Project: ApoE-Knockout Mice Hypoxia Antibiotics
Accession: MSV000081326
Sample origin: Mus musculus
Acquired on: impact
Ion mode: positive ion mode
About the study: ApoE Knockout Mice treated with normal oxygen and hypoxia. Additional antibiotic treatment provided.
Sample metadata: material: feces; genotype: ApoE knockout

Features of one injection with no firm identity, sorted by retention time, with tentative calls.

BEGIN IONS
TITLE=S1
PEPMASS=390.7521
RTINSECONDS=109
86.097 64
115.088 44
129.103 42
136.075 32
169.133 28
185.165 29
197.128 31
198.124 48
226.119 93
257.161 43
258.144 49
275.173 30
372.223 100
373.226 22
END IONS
Small ions: 115.088 C5H11N2O+, 86.097 C5H12N+.

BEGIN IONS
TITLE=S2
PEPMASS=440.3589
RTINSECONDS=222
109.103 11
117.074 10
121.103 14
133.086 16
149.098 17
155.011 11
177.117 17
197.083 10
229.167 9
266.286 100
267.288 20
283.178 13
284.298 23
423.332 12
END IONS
Precursor loses NH3 to 423.332. Small ions: 121.103 C9H13+.

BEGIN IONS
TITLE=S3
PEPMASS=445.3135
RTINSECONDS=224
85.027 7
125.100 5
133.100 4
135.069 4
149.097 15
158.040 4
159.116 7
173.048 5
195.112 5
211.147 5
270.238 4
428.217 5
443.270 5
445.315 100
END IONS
Unknown.

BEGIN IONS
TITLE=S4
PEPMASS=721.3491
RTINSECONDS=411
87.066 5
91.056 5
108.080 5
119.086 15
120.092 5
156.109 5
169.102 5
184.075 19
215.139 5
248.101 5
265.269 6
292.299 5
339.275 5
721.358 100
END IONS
Small ions: 169.102 C13H13+, 119.086 C9H11+.
